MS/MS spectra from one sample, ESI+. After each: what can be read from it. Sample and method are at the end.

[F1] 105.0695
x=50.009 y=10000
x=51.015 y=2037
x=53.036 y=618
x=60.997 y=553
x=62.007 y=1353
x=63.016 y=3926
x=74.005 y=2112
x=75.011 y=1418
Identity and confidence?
Ion formula C8H9+; adduct and structure open. Some main peaks are unassigned, so the spectrum may be mixed. It comes off at 113 s.

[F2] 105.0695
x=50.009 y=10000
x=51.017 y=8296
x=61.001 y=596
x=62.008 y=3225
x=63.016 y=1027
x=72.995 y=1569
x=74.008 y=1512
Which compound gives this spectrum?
Ion formula C8H9+; adduct and structure open. Some main peaks are unassigned, so the spectrum may be mixed. It comes off at 113 s.

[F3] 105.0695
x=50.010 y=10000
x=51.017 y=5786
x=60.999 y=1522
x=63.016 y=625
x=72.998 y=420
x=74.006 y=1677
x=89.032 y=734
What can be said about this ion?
Ion formula C8H9+; adduct and structure open. Some main peaks are unassigned, so the spectrum may be mixed. It comes off at 113 s.

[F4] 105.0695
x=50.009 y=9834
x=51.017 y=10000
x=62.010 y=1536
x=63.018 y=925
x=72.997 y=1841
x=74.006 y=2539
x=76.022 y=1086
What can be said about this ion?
Ion formula C8H9+; adduct and structure open. Some main peaks are unassigned, so the spectrum may be mixed. It comes off at 114 s.

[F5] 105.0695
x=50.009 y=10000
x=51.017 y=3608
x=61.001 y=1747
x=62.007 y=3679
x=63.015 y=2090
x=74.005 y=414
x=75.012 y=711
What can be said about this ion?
Ion formula C8H9+; adduct and structure open. Some main peaks are unassigned, so the spectrum may be mixed. It comes off at 115 s.

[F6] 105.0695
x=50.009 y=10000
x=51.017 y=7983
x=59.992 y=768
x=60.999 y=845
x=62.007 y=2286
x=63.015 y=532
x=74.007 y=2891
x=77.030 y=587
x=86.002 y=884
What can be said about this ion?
Ion formula C8H9+; adduct and structure open. Some main peaks are unassigned, so the spectrum may be mixed. It comes off at 115 s.

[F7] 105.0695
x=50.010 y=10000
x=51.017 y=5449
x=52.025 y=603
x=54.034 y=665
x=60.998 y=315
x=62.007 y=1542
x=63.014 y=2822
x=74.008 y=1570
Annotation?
Ion formula C8H9+; adduct and structure open. Some main peaks are unassigned, so the spectrum may be mixed. It comes off at 115 s.

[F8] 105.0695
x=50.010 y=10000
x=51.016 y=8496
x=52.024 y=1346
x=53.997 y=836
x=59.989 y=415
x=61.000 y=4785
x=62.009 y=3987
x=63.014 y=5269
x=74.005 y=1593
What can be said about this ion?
Ion formula C8H9+; adduct and structure open. Some main peaks are unassigned, so the spectrum may be mixed. It comes off at 116 s.

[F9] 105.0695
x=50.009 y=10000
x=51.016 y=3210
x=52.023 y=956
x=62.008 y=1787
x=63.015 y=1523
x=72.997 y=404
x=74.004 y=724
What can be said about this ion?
Ion formula C8H9+; adduct and structure open. Some main peaks are unassigned, so the spectrum may be mixed. It comes off at 116 s.

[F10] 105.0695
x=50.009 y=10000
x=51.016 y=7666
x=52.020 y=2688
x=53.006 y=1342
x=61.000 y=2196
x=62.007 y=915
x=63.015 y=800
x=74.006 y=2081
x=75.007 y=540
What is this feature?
Ion formula C8H9+; adduct and structure open. Some main peaks are unassigned, so the spectrum may be mixed. It comes off at 117 s.

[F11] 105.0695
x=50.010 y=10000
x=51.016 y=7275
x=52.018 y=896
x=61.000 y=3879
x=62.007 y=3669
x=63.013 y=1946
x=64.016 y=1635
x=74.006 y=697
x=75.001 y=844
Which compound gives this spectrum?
Ion formula C8H9+; adduct and structure open. Some main peaks are unassigned, so the spectrum may be mixed. It comes off at 117 s.

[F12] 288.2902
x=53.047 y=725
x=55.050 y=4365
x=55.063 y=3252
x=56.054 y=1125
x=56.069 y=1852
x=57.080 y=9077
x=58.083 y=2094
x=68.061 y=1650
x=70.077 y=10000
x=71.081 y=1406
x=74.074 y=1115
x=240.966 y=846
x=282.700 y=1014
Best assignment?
Tentative composition C17H38NO2+. A better scan would help confirm this. Some main peaks are unassigned, so the spectrum may be mixed. It comes off at 120 s.

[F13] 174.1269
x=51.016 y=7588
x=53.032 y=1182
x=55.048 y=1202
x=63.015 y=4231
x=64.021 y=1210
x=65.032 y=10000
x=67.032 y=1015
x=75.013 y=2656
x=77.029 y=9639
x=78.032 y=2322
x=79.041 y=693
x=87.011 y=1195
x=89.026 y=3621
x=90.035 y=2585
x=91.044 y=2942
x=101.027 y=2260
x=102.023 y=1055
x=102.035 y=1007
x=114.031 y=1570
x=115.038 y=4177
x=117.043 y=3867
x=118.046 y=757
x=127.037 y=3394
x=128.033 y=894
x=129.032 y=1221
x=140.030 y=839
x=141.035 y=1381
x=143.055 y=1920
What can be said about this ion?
Tentative composition C12H16N+. Some main peaks are unassigned, so the spectrum may be mixed. It comes off at 127 s.

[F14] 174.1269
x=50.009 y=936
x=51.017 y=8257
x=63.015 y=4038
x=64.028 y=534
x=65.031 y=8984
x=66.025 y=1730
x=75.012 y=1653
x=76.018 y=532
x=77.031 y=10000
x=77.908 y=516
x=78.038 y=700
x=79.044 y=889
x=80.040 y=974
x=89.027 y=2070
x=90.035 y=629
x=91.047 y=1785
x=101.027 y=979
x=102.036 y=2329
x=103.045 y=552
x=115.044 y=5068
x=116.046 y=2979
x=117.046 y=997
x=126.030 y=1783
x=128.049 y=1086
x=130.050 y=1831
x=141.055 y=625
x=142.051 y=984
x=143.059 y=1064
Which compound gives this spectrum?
Tentative composition C12H16N+. Some main peaks are unassigned, so the spectrum may be mixed. It comes off at 127 s.

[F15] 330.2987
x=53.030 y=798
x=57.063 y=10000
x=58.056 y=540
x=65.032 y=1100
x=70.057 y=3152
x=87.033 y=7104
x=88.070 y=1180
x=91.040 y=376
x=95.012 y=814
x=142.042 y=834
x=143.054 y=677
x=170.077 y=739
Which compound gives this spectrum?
Tentative composition C19H40NO3+. A better scan would help confirm this. Some main peaks are unassigned, so the spectrum may be mixed. It comes off at 128 s.

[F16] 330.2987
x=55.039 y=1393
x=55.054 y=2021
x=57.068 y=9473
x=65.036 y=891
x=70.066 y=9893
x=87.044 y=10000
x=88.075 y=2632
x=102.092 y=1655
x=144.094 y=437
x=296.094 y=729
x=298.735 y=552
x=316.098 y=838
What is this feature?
C19H40NO3+; most likely C19H39NO3 as [M+H]+. No structure assigned. Estimated probability 0.73. It comes off at 129 s.
Peak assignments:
- 102.092 C5H12NO+
- 88.075 C4H10NO+
- 87.044 C4H7O2+
- 70.066 C4H8N+
- 57.068 C4H9+
- 55.054 C4H7+

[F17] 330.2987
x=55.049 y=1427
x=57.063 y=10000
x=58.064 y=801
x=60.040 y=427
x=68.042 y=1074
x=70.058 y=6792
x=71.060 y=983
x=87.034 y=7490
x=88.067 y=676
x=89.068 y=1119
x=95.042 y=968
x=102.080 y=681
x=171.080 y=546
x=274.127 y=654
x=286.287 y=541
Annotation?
Ion formula C19H40NO3+; adduct and structure open. A better scan would help confirm this. Some main peaks are unassigned, so the spectrum may be mixed. It comes off at 129 s.

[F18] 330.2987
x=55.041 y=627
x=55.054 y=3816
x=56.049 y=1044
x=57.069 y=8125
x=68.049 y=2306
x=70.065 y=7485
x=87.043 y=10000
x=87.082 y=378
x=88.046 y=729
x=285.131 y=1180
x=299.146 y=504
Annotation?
C19H40NO3+; most likely C19H39NO3 as [M+H]+. No structure assigned. Estimated probability 0.73. It comes off at 129 s.
Peak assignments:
- 87.043 C4H7O2+
- 70.065 C4H8N+
- 68.049 C4H6N+
- 57.069 C4H9+
- 56.049 C3H6N+
- 55.054 C4H7+

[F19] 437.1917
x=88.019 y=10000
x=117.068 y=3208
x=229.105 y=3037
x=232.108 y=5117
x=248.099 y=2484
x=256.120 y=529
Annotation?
Tentative composition C24H30NaO6+. A better scan would help confirm this. Estimated probability 0.84. It comes off at 130 s.
Ranked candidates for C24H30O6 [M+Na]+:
- Eplerenone, COC(=O)C1CC2=CC(=O)CCC2(C)C23OC2CC2(C)C(CCC24CCC(=O)O4)C13 (24%)
- something else (76%)

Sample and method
Organism: Antarctic bacteria
Instrument: Agilent QTOF
Study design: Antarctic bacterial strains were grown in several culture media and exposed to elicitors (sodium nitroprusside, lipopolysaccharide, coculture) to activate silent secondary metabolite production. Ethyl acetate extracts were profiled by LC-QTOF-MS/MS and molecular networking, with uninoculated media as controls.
Medium: ES
Treatment: lipopolysaccharide (LPS)
Data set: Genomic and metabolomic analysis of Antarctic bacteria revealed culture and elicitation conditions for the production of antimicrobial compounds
